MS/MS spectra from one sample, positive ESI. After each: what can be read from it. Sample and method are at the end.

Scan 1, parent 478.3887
84.0808 <8>(C5H10N+) 85.0284 <12>(C4H5O2+) 136.0616 <13> 137.0594 <11>(C8H9O2+) 147.1167 <7>(C11H15+) 161.1325 <35>(C12H17+) 212.2373 <11>(C14H30N+) 255.2105 <19>(C19H27+) 273.2210 <66>(C19H29O+) 302.0414 <10>
317.0653 <100> 414.3364 <7>(C27H44NO2+ (C2H8O2 lost)) 432.3471 <24>(C27H46NO3+ (C2H6O lost)) 478.3892 <13>(precursor)
Composition C29H52NO4+; not identified further. RT 8.5 min.

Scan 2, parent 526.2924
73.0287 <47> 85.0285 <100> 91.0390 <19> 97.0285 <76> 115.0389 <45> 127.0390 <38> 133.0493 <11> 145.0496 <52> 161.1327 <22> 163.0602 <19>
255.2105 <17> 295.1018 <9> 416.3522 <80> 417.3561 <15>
Low-mass fragments fit 161.1327 C12H17+, 127.0390 C6H7O3+, 115.0389 C5H7O3+, 97.0285 C5H5O2+, 91.0390 C3H7O3+, 85.0285 C4H5O2+, 73.0287 C3H5O2+. RT 8.5 min.

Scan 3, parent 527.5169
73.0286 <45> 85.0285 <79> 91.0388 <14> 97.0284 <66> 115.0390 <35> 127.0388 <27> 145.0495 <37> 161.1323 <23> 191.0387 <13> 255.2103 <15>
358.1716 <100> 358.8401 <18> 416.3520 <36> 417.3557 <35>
Low-mass fragments fit 161.1323 C12H17+, 127.0388 C6H7O3+, 115.0390 C5H7O3+, 97.0284 C5H5O2+, 91.0388 C3H7O3+, 85.0285 C4H5O2+, 73.0286 C3H5O2+. RT 8.6 min.

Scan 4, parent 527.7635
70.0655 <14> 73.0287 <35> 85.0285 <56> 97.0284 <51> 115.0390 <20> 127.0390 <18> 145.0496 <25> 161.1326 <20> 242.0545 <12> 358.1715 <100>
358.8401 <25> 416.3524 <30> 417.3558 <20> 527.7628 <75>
Low-mass fragments fit 161.1326 C12H17+, 127.0390 C6H7O3+, 115.0390 C5H7O3+, 97.0284 C5H5O2+, 85.0285 C4H5O2+, 73.0287 C3H5O2+, 70.0655 C4H8N+. RT 8.6 min.

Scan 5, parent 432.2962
84.0809 <6>(C5H10N+) 86.0601 <45>(C4H8NO+) 87.0440 <17>(C4H7O2+) 95.0855 <9>(C7H11+) 98.0600 <9>(C5H8NO+) 104.0706 <7>(C4H10NO2+) 130.1227 <12>(C7H16NO+) 161.1327 <5>(C12H17+) 198.1487 <89>(C11H20NO2+) 216.1595 <100>(C11H22NO3+)
287.0545 <7> 414.2848 <8>(C22H40NO6+ (H2O lost)) 414.3366 <5> 432.2953 <28>(precursor)
Best ion formula, uncertain: C22H42NO7+. RT 8.6 min.

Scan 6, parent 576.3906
73.0287 <5>(C3H5O2+) 85.0285 <15>(C4H5O2+) 91.0390 <5>(C3H7O3+) 97.0285 <12>(C5H5O2+) 109.0285 <5>(C6H5O2+) 127.0391 <8>(C6H7O3+) 145.1013 <5>(C11H13+) 147.1168 <8>(C11H15+) 159.1171 <6>(C12H15+) 161.1326 <14>(C12H17+)
255.2108 <16>(C19H27+) 416.3527 <10>(C27H46NO2+ (C6H8O5 lost)) 558.3825 <5> 576.3901 <100>(precursor)
C33H54NO7+; most likely C33H53NO7 as [M+H]+. No structure assigned. Likely class: Steroids and steroid derivatives. RT 8.8 min.

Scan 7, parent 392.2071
105.0700 <29>(C8H9+) 119.0857 <32>(C9H11+) 131.0856 <38>(C10H11+) 133.1013 <49>(C10H13+) 143.0857 <24>(C11H11+) 157.1013 <30>(C12H13+) 162.0549 <23>(C9H8NO2+) 173.1327 <61>(C13H17+) 180.0656 <51>(C9H10NO3+) 199.1483 <55>(C15H19+ (C6H11NO6 lost))
217.1589 <31>(C15H21O+ (C6H9NO5 lost)) 252.0868 <27>(C12H14NO5+ (C9H16O lost)) 254.1022 <100>(C12H16NO5+ (C9H14O lost)) 392.2054 <82>(precursor)
C21H30NO6+; most likely C21H29NO6 as [M+H]+. No structure assigned. RT 8.9 min.

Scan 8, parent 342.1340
81.0700 <5>(C6H9+) 95.0856 <29>(C7H11+) 109.1013 <5>(C8H13+) 117.0335 <11>(C8H5O+) 121.1011 <5> 145.0285 <54>(C9H5O2+ (C10H15NO3 lost)) 154.1228 <8> 172.1332 <5> 175.0754 <7>(C11H11O2+ (C8H9NO3 lost)) 177.0547 <100>(C10H9O3+ (C9H11NO2 lost))
218.0813 <6>(C12H12NO3+ (C7H8O2 lost)) 292.2272 <5> 310.2377 <10> 324.2525 <5>
Best ion formula, uncertain: C19H20NO5+. RT 8.9 min.

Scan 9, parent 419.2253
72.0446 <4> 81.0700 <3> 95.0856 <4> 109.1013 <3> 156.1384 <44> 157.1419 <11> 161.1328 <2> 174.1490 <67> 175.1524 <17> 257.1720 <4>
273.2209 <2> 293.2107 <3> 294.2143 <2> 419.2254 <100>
Low-mass fragments fit 174.1490 C9H20NO2+, 156.1384 C9H18NO+, 95.0856 C7H11+, 72.0446 C3H6NO+. RT 8.9 min.

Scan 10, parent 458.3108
73.0287 <18>(C3H5O2+) 84.0445 <11>(C4H6NO+) 85.0286 <19>(C4H5O2+) 86.0602 <17>(C4H8NO+) 87.0442 <17>(C4H7O2+) 93.0700 <11>(C7H9+) 97.0285 <19>(C5H5O2+) 98.0601 <61>(C5H8NO+) 111.0805 <12>(C7H11O+) 115.0390 <12>(C5H7O3+)
147.1380 <17>(C8H19O2+) 196.1334 <29>(C11H18NO2+) 214.1439 <100>(C11H20NO3+) 458.3099 <24>(precursor)
Best ion formula, uncertain: C24H44NO7+. RT 8.9 min.

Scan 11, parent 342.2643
81.0701 <13>(C6H9+) 93.0699 <13>(C7H9+) 95.0856 <100>(C7H11+) 97.1012 <8>(C7H13+) 109.1012 <9>(C8H13+) 112.1121 <20>(C7H14N+) 119.0856 <15>(C9H11+) 177.0547 <12> 182.1177 <36>(C10H16NO2+ (C9H20O2 lost)) 198.1488 <21>(C11H20NO2+ (C8H16O2 lost))
200.1282 <15>(C10H18NO3+ (C9H18O lost)) 292.2266 <8>(C18H30NO2+ (CH6O2 lost)) 310.2372 <42>(C18H32NO3+ (CH4O lost)) 342.2643 <58>(precursor)
Best ion formula, uncertain: C19H36NO4+. Another ion of the same compound would help confirm this. RT 9.0 min.

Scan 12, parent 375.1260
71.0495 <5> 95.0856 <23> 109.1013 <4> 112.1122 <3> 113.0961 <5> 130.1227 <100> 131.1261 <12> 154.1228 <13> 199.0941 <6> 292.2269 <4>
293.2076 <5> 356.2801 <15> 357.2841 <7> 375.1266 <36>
Best ion formula, uncertain: C14H24NaO10+. This scan alone may not settle the call. Some main peaks are unassigned, so the spectrum may be mixed. RT 9.0 min.

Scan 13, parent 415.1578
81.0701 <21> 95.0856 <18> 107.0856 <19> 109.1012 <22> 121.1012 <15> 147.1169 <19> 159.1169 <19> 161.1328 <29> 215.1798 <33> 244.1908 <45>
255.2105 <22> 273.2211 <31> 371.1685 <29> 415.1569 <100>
Losses from the precursor: CO2 to 371.1685. Low-mass fragments fit 161.1328 C12H17+, 159.1169 C12H15+, 147.1169 C11H15+, 109.1012 C8H13+, 107.0856 C8H11+, 95.0856 C7H11+, 81.0701 C6H9+. RT 9.0 min.

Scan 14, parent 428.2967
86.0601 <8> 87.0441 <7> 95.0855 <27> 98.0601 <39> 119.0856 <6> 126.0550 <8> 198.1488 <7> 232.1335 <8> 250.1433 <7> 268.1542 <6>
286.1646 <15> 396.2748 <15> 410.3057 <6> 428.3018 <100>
Low-mass fragments fit 126.0550 C6H8NO2+, 119.0856 C9H11+, 98.0601 C5H8NO+, 95.0855 C7H11+, 87.0441 C4H7O2+, 86.0601 C4H8NO+. RT 9.1 min.

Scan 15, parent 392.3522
81.0337 <2> 84.0808 <3>(C5H10N+) 91.0542 <44>(C7H7+) 117.0698 <3>(C9H9+) 119.0856 <70>(C9H11+) 136.0618 <32> 154.1227 <6>(C9H16NO+) 193.1224 <3>(C12H17O2+ (C13H29N lost)) 254.2477 <2> 272.2581 <6>(C16H34NO2+ (C9H12 lost))
282.2791 <5>(C18H36NO+ (C7H10O lost)) 284.2938 <3>(C18H38NO+ (C7H8O lost)) 300.2889 <9>(C18H38NO2+ (C7H8 lost)) 392.3525 <100>(precursor)
Best ion formula, uncertain: C25H46NO2+. RT 9.1 min.

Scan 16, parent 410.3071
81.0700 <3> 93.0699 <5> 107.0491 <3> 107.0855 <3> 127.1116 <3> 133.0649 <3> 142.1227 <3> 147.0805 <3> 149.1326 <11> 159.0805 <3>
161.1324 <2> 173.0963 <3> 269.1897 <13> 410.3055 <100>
Low-mass fragments fit 161.1324 C12H17+, 149.1326 C11H17+, 142.1227 C8H16NO+, 127.1116 C8H15O+, 107.0855 C8H11+, 107.0491 C7H7O+, 93.0699 C7H9+, 81.0700 C6H9+. RT 9.1 min.

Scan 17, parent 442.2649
73.0287 <24>(C3H5O2+) 85.0285 <65>(C4H5O2+) 86.0601 <23> 87.0441 <27>(C4H7O2+) 95.0855 <52>(C7H11+) 97.0284 <35>(C5H5O2+) 98.0601 <100> 102.0914 <46> 104.1069 <22> 126.0550 <20>
127.0390 <26>(C6H7O3+) 145.0496 <37>(C6H9O4+) 286.1589 <30> 396.2636 <30>
Composition C19H40NO10+; not identified further. Likely class: Fatty Acyls. This scan alone may not settle the call. RT 9.2 min.

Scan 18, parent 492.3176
71.0858 <3> 109.1012 <5>(C8H13+) 121.0648 <16>(C8H9O+) 136.0618 <100>(C5H6N5+) 151.1117 <2> 173.1173 <3> 187.0730 <4> 244.1068 <19> 245.1147 <5> 248.1643 <10>(C15H22NO2+)
293.2104 <4> 449.1779 <9> 492.3182 <43>(precursor)
Best ion formula, uncertain: C25H42N5O5+. RT 9.2 min.

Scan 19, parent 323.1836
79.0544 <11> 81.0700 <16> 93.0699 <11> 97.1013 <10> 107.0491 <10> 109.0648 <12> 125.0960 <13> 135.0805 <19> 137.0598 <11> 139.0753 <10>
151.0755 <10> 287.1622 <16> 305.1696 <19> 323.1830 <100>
Losses from the precursor: 2 H2O to 287.1622. Low-mass fragments fit 135.0805 C9H11O+, 125.0960 C8H13O+, 109.0648 C7H9O+, 107.0491 C7H7O+, 97.1013 C7H13+, 93.0699 C7H9+, 81.0700 C6H9+, 79.0544 C6H7+. RT 9.2 min.

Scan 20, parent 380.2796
79.0543 <2>(C6H7+) 81.0700 <4>(C6H9+) 84.0445 <3>(C4H6NO+) 91.0542 <20>(C7H7+) 93.0701 <4>(C7H9+) 95.0854 <2>(C7H11+) 98.0597 <2>(C5H8NO+) 105.0697 <2>(C8H9+) 180.1384 <2>(C11H18NO+) 290.2116 <4>(C18H28NO2+ (C4H10O2 lost))
334.2385 <3>(C20H32NO3+ (C2H6O lost)) 336.1127 <6> 336.2533 <2>(C20H34NO3+ (C2H4O lost)) 380.2794 <100>(precursor)
Best ion formula, uncertain: C22H38NO4+. RT 9.3 min.

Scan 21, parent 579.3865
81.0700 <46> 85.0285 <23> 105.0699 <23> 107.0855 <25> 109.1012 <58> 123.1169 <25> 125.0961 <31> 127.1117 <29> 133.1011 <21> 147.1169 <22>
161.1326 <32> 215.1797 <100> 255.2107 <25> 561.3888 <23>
Tentative formulas, best first: C33H55O8+, score 0.18. Low-mass fragments fit 161.1326 C12H17+, 147.1169 C11H15+, 133.1011 C10H13+, 127.1117 C8H15O+, 125.0961 C8H13O+, 123.1169 C9H15+, 109.1012 C8H13+, 107.0855 C8H11+, 105.0699 C8H9+, 85.0285 C4H5O2+, 81.0700 C6H9+. RT 9.3 min.

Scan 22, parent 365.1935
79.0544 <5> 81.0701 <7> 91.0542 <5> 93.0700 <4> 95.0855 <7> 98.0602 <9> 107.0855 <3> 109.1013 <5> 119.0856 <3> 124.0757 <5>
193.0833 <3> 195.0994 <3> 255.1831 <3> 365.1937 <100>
Low-mass fragments fit 124.0757 C7H10NO+, 119.0856 C9H11+, 109.1013 C8H13+, 107.0855 C8H11+, 98.0602 C5H8NO+, 95.0855 C7H11+, 93.0700 C7H9+, 91.0542 C7H7+, 81.0701 C6H9+, 79.0544 C6H7+. Possible markers: 91.0542 (benzyl or tropylium). RT 9.5 min.

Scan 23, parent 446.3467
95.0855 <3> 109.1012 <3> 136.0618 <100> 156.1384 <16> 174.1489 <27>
Low-mass fragments fit 174.1489 C9H20NO2+, 156.1384 C9H18NO+, 136.0618 C5H6N5+. Possible markers: 136.0618 (protonated adenine). RT 9.5 min.

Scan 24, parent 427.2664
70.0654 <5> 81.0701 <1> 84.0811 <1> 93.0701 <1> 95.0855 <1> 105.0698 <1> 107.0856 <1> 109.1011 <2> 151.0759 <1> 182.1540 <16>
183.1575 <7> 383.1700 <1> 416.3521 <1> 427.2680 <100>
Low-mass fragments fit 151.0759 C9H11O2+, 109.1011 C8H13+, 107.0856 C8H11+, 105.0698 C8H9+, 95.0855 C7H11+, 93.0701 C7H9+, 84.0811 C5H10N+, 81.0701 C6H9+, 70.0654 C4H8N+. Possible markers: 70.0654 (proline immonium). RT 9.5 min.

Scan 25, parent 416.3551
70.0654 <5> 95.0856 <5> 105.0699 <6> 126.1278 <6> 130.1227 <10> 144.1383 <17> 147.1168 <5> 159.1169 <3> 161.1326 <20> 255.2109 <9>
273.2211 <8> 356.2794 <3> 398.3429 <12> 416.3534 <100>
Low-mass fragments fit 161.1326 C12H17+, 159.1169 C12H15+, 147.1168 C11H15+, 144.1383 C8H18NO+, 130.1227 C7H16NO+, 126.1278 C8H16N+, 105.0699 C8H9+, 95.0856 C7H11+, 70.0654 C4H8N+. Possible markers: 70.0654 (proline immonium). RT 9.6 min.

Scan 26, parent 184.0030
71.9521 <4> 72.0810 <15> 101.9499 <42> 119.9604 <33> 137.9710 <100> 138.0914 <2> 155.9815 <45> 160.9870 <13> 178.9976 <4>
Likely inorganic or metal-containing ion. RT 9.6 min.

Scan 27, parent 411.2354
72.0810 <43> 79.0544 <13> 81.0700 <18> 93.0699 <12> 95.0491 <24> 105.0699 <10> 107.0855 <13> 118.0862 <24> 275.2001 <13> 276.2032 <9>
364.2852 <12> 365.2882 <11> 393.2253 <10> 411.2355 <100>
Losses from the precursor: H2O to 393.2253. Low-mass fragments fit 118.0862 C5H12NO2+, 107.0855 C8H11+, 105.0699 C8H9+, 95.0491 C6H7O+, 93.0699 C7H9+, 81.0700 C6H9+, 79.0544 C6H7+, 72.0810 C4H10N+. RT 9.8 min.

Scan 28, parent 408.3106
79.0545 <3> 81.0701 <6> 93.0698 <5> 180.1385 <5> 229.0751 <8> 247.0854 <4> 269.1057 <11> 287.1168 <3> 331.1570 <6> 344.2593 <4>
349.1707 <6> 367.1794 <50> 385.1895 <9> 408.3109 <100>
Best ion formula, uncertain: C24H42NO4+. RT 9.8 min.

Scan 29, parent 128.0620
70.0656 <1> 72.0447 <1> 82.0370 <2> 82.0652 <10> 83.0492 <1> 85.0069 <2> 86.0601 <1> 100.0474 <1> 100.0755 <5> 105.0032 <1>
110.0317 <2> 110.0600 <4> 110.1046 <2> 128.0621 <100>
Unknown. RT 9.8 min.

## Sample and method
Organism or sample type: Solanum lycopersicum
Acquired on: Q Exactive
Preparation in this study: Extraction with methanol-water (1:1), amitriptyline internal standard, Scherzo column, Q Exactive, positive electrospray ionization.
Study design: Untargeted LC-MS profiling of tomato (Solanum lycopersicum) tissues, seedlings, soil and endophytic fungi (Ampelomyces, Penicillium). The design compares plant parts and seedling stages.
Sample: time: 48h; extract: methanol-water (1:1); method: Scherzo column, positive ESI, Q Exactive; material: Seedling
Project: Tomato Endophyte Positive Mode
